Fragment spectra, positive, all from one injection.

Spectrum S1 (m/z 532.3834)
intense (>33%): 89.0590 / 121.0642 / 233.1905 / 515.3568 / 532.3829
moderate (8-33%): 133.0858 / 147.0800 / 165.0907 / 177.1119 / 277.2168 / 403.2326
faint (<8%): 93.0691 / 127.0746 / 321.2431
[M+NH4]+ of C28H50O8, probably CC(C)(C)CC(C)(C)c1ccc(OCCOCCOCCOCCOCCOCCOCCO)cc1. Likely class: Benzene and substituted derivatives. Confidence 0.74. Eluted at 12.9 min.
Possible structures for C28H50O8 [M+NH4]+ (probability): CC(C)(C)CC(C)(C)c1ccc(OCCOCCOCCOCCOCCOCCOCCO)cc1: 0.74; CCCCCC(C)(C)c1ccc(OCCOCCOCCOCCOCCOCCOCCO)cc1: 0.04; other: 0.22
Peak assignments: 93.0691: C7H9+; 121.0642: C8H9O+; 127.0746: C7H11O2+; 147.0800: C10H11O+; 165.0907: C10H13O2+; 403.2326: C20H35O8+ (piece *c1ccc(OCCOCCOCCOCCOCCOCCOCCO)cc1); 515.3568: C28H51O8+; 532.3829: C28H54NO8+ precursor

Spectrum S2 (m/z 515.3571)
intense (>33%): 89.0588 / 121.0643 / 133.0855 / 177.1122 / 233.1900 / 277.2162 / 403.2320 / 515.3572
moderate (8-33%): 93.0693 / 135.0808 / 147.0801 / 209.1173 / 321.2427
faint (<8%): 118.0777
[M+H]+ of C28H50O8; best candidate, uncertain: CC(C)(C)CC(C)(C)c1ccc(OCCOCCOCCOCCOCCOCCOCCO)cc1. Likely class: Benzene and substituted derivatives. Confidence 0.66. Eluted at 12.9 min.
Possible structures for C28H50O8 [M+H]+ (probability): CC(C)(C)CC(C)(C)c1ccc(OCCOCCOCCOCCOCCOCCOCCO)cc1: 0.66; other: 0.34
Peak assignments: 93.0693: C7H9+; 121.0643: C8H9O+; 135.0808: C9H11O+; 147.0801: C10H11O+; 209.1173: C12H17O3+; 233.1900: C16H25O+; 277.2162: C18H29O2+; 321.2427: C20H33O3+; 403.2320: C20H35O8+; 515.3572: C28H51O8+ precursor

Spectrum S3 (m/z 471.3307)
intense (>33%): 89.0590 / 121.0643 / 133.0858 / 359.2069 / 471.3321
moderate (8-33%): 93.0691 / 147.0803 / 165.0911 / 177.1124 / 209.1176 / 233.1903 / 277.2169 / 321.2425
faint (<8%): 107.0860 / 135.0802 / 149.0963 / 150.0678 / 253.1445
[M+H]+ of C26H46O7, probably CC(C)(C)CC(C)(C)c1ccc(OCCOCCOCCOCCOCCOCCO)cc1. Likely class: Benzene and substituted derivatives. Confidence 0.71. Eluted at 12.9 min.
Possible structures for C26H46O7 [M+H]+ (probability): CC(C)(C)CC(C)(C)c1ccc(OCCOCCOCCOCCOCCOCCO)cc1: 0.71; other: 0.29
Peak assignments: 93.0691: C7H9+; 121.0643: C8H9O+; 147.0803: C10H11O+; 149.0963: C10H13O+; 165.0911: C10H13O2+; 233.1903: C16H25O+ (piece *CCOc1ccc(C(C)(C)CC(C)(C)C)cc1); 321.2425: C20H33O3+ (piece *CCOCCOCCOc1ccc(C(C)(C)CC(C)(C)C)cc1); 359.2069: C18H31O7+ (piece *c1ccc(OCCOCCOCCOCCOCCOCCO)cc1); 471.3321: C26H47O7+ precursor

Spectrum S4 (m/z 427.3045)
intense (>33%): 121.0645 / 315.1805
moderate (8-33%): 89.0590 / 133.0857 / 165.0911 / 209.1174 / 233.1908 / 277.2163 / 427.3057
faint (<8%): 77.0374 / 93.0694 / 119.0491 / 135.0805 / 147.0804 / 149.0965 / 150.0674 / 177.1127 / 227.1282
[M+H]+ of C24H42O6, probably CC(C)(C)CC(C)(C)c1ccc(OCCOCCOCCOCCOCCO)cc1. Likely class: Benzene and substituted derivatives. Confidence 0.71. Eluted at 12.9 min.
Possible structures for C24H42O6 [M+H]+ (probability): CC(C)(C)CC(C)(C)c1ccc(OCCOCCOCCOCCOCCO)cc1: 0.71; other: 0.29
Peak assignments: 93.0694: C7H9+; 121.0645: C8H9O+; 147.0804: C10H11O+; 165.0911: C10H13O2+; 209.1174: C12H17O3+; 277.2163: C18H29O2+ (piece *CCOCCOc1ccc(C(C)(C)CC(C)(C)C)cc1); 315.1805: C16H27O6+ (piece *c1ccc(OCCOCCOCCOCCOCCO)cc1); 427.3057: C24H43O6+ precursor

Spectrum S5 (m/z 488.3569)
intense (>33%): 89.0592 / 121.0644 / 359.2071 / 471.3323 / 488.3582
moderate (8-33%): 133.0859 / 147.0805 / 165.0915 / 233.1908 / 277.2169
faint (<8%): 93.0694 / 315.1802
[M+NH4]+ of C26H46O7, probably CC(C)(C)CC(C)(C)c1ccc(OCCOCCOCCOCCOCCOCCO)cc1. Likely class: Benzene and substituted derivatives. Confidence 0.77. Eluted at 12.9 min.
Possible structures for C26H46O7 [M+NH4]+ (probability): CC(C)(C)CC(C)(C)c1ccc(OCCOCCOCCOCCOCCOCCO)cc1: 0.77; other: 0.23
Peak assignments: 93.0694: C7H9+; 121.0644: C8H9O+; 147.0805: C10H11O+; 165.0915: C10H13O2+; 315.1802: C16H27O6+; 471.3323: C26H47O7+; 488.3582: C26H50NO7+ precursor

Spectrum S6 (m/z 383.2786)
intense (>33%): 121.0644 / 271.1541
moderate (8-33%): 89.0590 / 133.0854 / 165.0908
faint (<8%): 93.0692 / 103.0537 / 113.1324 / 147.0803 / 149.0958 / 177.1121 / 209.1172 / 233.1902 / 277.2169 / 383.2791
[M+H]+ of C22H38O5, probably Triton X-45(n=4), CC(C)(C)CC(C)(C)c1ccc(OCCOCCOCCOCCO)cc1. Likely class: Benzene and substituted derivatives. Confidence 0.75. Eluted at 12.9 min.
Possible structures for C22H38O5 [M+H]+ (probability): Triton X-45(n=4), CC(C)(C)CC(C)(C)c1ccc(OCCOCCOCCOCCO)cc1: 0.75; other: 0.25
Peak assignments: 93.0692: C7H9+; 121.0644: C8H9O+; 165.0908: C10H13O2+; 209.1172: C12H17O3+; 233.1902: C16H25O+ (piece *CCOc1ccc(C(C)(C)CC(C)(C)C)cc1); 271.1541: C14H23O5+ (piece *c1ccc(OCCOCCOCCOCCO)cc1); 383.2791: C22H39O5+ precursor

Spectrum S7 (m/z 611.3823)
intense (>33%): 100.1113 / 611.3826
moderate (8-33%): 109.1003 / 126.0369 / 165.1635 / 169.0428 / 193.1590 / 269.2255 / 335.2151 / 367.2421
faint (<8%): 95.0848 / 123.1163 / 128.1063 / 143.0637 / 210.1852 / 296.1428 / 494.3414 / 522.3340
Likely CCCC(CCC(C)C1OC(=O)C(C)NC(=O)C(C(C)CC)N(C)C(=O)C2(C)CSC(=N2)C(C)NC(=O)C1(C)C)OC or a close isomer (C31H54N4O6S, [M+H]+). Likely class: Peptidomimetics. Confidence 0.73. Eluted at 13.2 min.
Possible structures for C31H54N4O6S [M+H]+ (probability): CCCC(CCC(C)C1OC(=O)C(C)NC(=O)C(C(C)CC)N(C)C(=O)C2(C)CSC(=N2)C(C)NC(=O)C1(C)C)OC: 0.73; other: 0.27
Peak assignments: 95.0848: C7H11+; 100.1113: C6H14N+; 109.1003: C8H13+; 123.1163: C9H15+; 126.0369: C6H8NS+; 128.1063: C7H14NO+; 143.0637: C6H11N2S+; 165.1635: C12H21+; 169.0428: C7H9N2OS+; 193.1590: C13H21O+; 210.1852: C13H24NO+; 269.2255: C20H29+; 335.2151: C19H31N2OS+; 522.3340: C28H48N3O4S+; 611.3826: C31H55N4O6S+ precursor

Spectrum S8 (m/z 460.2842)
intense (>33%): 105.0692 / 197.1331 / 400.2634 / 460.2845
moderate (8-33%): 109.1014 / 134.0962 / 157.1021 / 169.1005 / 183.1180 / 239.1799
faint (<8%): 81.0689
Ion formula probably C30H38NO3+. Confidence 0.72. Eluted at 13.3 min.
Possible structures (probability): Aplidic acid B, O=C(O)CCCC=CC=CC1C=CC2CCCC2C1C=CC=CC(=O)NCCc1ccccc1 as [M+H]+: 0.08; 18-Deoxycytochalasin H, C=C1C(C)C2C(Cc3ccccc3)N=C(O)C23C(OC(C)=O)C=CC(C)CC(C)CC=CC3C1O as [M+H-H2O]+: 0.08; C=C1CC2C=CCC(C)C=C(C)C=CC(OC(C)=O)C23C(=O)NC(Cc2ccccc2)C3C1C as [M+H]+ (in silico): 0.04; other: 0.80
Peak assignments: 81.0689: C6H9+; 105.0692: C8H9+; 109.1014: C8H13+; 134.0962: C9H12N+; 400.2634: C28H34NO+; 460.2845: C30H38NO3+ precursor

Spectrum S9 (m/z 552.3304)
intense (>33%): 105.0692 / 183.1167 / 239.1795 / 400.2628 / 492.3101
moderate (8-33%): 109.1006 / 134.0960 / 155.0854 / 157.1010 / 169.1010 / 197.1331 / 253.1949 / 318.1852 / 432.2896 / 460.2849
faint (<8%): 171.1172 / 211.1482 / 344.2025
C33H46NO6+; most likely C33H45NO6 as [M+H]+. No structure assigned. Confidence 0.84. Eluted at 13.3 min.
Peak assignments: 105.0692: C8H9+; 109.1006: C8H13+; 134.0960: C9H12N+; 155.0854: C12H11+; 239.1795: C18H23+; 253.1949: C19H25+; 318.1852: C22H24NO+; 400.2628: C28H34NO+; 432.2896: C29H38NO2+; 460.2849: C30H38NO3+; 492.3101: C31H42NO4+

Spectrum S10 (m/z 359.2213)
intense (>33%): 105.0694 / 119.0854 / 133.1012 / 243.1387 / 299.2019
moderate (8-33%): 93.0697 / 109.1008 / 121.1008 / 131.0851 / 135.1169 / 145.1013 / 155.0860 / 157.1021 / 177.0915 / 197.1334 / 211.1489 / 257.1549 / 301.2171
The ion is C22H31O4+. Confidence 1.00. Eluted at 13.4 min.
Peak assignments: 93.0697: C7H9+; 105.0694: C8H9+; 109.1008: C8H13+; 119.0854: C9H11+; 155.0860: C12H11+; 177.0915: C11H13O2+

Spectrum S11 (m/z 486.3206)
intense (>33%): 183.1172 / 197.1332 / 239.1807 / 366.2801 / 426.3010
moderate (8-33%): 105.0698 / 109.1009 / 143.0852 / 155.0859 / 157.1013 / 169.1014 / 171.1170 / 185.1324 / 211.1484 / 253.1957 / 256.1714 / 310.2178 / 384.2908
Ion formula probably C29H44NO5+. Confidence 0.80. Eluted at 13.4 min.
Possible structures for C29H43NO5 [M+H]+ (probability): CC(=O)OC1CCC2(C)C(=CCC3C2CCC2(C)C3CC3OC4(OCC(C)CC4=NO)C(C)C32)C1: 0.09; CC(=O)OC12CCC3C4CC=C5CC(O)CCC5(C)C4C(=O)C3C1(C)N1CC(C)CC(O)C1C2C: 0.05; other: 0.86
Peak assignments: 105.0698: C8H9+; 109.1009: C8H13+; 143.0852: C11H11+; 155.0859: C12H11+; 426.3010: C27H40NO3+

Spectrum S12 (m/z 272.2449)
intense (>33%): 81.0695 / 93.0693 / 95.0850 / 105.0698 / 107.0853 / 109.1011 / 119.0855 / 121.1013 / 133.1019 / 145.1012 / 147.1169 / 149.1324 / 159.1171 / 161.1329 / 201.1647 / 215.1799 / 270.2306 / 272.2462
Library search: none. No confident formula. Eluted at 13.4 min.

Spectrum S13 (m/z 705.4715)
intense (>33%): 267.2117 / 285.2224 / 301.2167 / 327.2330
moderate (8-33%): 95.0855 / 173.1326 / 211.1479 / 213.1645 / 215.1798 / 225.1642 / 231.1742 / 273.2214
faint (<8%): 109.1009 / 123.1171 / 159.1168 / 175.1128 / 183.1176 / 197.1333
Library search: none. No confident formula. Small ions: 123.1171 C9H15+, 109.1009 C8H13+, 95.0855 C7H11+. Eluted at 13.7 min.

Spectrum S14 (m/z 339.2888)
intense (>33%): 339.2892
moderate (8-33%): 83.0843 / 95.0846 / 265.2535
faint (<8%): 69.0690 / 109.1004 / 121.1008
The ion is C21H39O3+. Confidence 0.99. Eluted at 13.9 min.
Peak assignments: 69.0690: C5H9+; 95.0846: C7H11+; 109.1004: C8H13+; 339.2892: C21H39O3+ precursor

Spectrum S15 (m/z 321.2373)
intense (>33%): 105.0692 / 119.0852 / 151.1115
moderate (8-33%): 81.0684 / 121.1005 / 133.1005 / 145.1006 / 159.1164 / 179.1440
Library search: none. Formula candidates: C15H33N2O5+, score 0.43. Small ions: 119.0852 C9H11+, 105.0692 C8H9+. Eluted at 13.9 min.

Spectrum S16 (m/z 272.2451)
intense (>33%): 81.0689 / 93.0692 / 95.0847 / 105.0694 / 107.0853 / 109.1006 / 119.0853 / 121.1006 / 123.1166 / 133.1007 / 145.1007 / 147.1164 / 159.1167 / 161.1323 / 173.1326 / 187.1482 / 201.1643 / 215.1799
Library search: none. No confident formula. Eluted at 13.9 min.

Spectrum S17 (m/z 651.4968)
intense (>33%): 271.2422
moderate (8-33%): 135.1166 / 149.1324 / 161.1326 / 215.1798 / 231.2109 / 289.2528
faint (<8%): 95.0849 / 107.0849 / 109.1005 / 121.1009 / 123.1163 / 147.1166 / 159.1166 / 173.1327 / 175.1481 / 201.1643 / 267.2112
Ion formula probably C42H67O5+. Confidence 0.54. Eluted at 14.0 min.
Possible structures for C42H66O5 [M+H]+ (probability): CC(=O)OC1CCC2(C)C3CCC4CC3(CCC2C1(C)C)CC4C(=O)OCC1(O)CC23CCC4C(C)(C)CCCC4(C)C2CCC1C3: 0.11; other: 0.89
Peak assignments: 95.0849: C7H11+; 107.0849: C8H11+; 109.1005: C8H13+; 123.1163: C9H15+; 149.1324: C11H17+; 161.1326: C12H17+; 175.1481: C13H19+; 215.1798: C16H23+; 231.2109: C17H27+; 271.2422: C20H31+; 289.2528: C20H33O+

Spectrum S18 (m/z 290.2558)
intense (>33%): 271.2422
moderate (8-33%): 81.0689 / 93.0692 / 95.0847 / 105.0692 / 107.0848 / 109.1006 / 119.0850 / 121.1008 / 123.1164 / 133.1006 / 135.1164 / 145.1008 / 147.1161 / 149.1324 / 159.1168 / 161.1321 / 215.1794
Ion formula probably C20H33O+. What was isolated is the M+1 isotope of that ion. Confidence 0.53. Eluted at 14.0 min.

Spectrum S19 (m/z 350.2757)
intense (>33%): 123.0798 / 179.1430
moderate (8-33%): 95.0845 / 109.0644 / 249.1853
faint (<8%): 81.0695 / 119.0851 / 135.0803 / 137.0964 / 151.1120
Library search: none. No confident formula. Small ions: 135.0803 C9H11O+, 119.0851 C9H11+, 109.0644 C7H9O+, 95.0845 C7H11+, 81.0695 C6H9+. Eluted at 14.2 min.

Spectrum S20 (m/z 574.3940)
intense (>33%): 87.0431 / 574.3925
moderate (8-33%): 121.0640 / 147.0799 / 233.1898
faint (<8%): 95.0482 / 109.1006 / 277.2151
[M+NH4]+ of C30H52O9; best candidate, uncertain: CCCCCCCCc1ccc(OCCOCCOCCOCCOCCOCCOCCOC(C)=O)cc1. Likely class: Phenol ethers. Confidence 0.57. Eluted at 14.2 min.
Possible structures for C30H52O9 [M+NH4]+ (probability): CCCCCCCCc1ccc(OCCOCCOCCOCCOCCOCCOCCOC(C)=O)cc1: 0.57; other: 0.43
Peak assignments: 87.0431: C4H7O2+; 121.0640: C8H9O+; 147.0799: C10H11O+; 233.1898: C16H25O+; 277.2151: C18H29O2+; 574.3925: C30H56NO9+ precursor

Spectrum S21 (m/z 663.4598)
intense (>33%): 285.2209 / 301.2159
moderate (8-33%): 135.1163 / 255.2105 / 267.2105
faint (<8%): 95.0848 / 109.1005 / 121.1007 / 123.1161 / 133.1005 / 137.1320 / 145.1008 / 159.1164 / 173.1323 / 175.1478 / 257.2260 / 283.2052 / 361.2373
Ion formula probably C42H63O6+. Confidence 0.51. Eluted at 14.2 min.
Peak assignments: 95.0848: C7H11+; 109.1005: C8H13+; 123.1161: C9H15+; 137.1320: C10H17+; 175.1478: C13H19+; 255.2105: C19H27+; 257.2260: C19H29+; 267.2105: C20H27+; 283.2052: C20H27O+; 285.2209: C20H29O+; 301.2159: C20H29O2+; 361.2373: C22H33O4+

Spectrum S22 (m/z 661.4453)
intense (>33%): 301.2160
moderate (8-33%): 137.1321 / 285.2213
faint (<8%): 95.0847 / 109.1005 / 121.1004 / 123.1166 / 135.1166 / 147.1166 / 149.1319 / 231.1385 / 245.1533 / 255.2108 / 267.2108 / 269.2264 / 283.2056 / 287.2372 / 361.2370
Ion formula probably C42H61O6+. Likely class: Prenol lipids. Confidence 0.80. Eluted at 14.4 min.
Peak assignments: 95.0847: C7H11+; 109.1005: C8H13+; 137.1321: C10H17+; 255.2108: C19H27+; 267.2108: C20H27+; 269.2264: C20H29+; 285.2213: C20H29O+; 287.2372: C20H31O+; 301.2160: C20H29O2+; 361.2370: C22H33O4+

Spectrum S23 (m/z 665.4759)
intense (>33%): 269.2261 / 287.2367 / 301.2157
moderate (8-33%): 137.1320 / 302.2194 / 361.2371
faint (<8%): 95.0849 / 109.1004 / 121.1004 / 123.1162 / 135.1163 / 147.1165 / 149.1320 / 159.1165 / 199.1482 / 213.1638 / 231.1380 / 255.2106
C42H65O6+; most likely C42H64O6 as [M+H]+. No structure assigned. Confidence 0.84. Eluted at 14.4 min.
Peak assignments: 95.0849: C7H11+; 109.1004: C8H13+; 123.1162: C9H15+; 137.1320: C10H17+; 213.1638: C16H21+; 255.2106: C19H27+; 269.2261: C20H29+; 287.2367: C20H31O+; 301.2157: C20H29O2+; 361.2371: C22H33O4+

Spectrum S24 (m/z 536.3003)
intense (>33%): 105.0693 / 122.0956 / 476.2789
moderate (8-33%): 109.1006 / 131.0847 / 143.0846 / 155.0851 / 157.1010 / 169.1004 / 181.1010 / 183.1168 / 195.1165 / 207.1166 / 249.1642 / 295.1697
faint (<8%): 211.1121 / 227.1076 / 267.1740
Ion formula probably C32H42NO6+. Confidence 0.76. Eluted at 14.7 min.
Possible structures for C32H41NO6 [M+H]+ (probability): C=C1C(C)C2C(Cc3ccccc3)NC(=O)C23C(OC(C)=O)C=CC(C)(O)CC(C)CC=CC3C1OC(C)=O: 0.10; other: 0.90
Peak assignments: 105.0693: C8H9+; 109.1006: C8H13+; 122.0956: C8H12N+; 143.0846: C11H11+; 155.0851: C12H11+; 181.1010: C14H13+; 195.1165: C15H15+; 207.1166: C16H15+; 211.1121: C15H15O+; 249.1642: C19H21+; 267.1740: C19H23O+; 295.1697: C20H23O2+; 476.2789: C30H38NO4+

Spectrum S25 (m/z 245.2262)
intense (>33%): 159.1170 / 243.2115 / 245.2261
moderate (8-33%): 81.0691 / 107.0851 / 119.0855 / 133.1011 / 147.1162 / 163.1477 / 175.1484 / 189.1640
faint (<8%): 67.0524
Ion formula probably C18H29+. Confidence 0.85. Eluted at 14.9 min.
Peak assignments: 81.0691: C6H9+; 107.0851: C8H11+; 119.0855: C9H11+; 163.1477: C12H19+; 175.1484: C13H19+; 189.1640: C14H21+; 245.2261: C18H29+ precursor

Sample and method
Sample origin: Dictyota pulchella
MS platform: impact II
Preparation in this study: Organic extracts (MeOH; BuOH and EtOAc fractions of Dichothrix) analyzed by LC-MS/MS on a Bruker impact II.
Title: Sea Urchin Feeding studies
Accession: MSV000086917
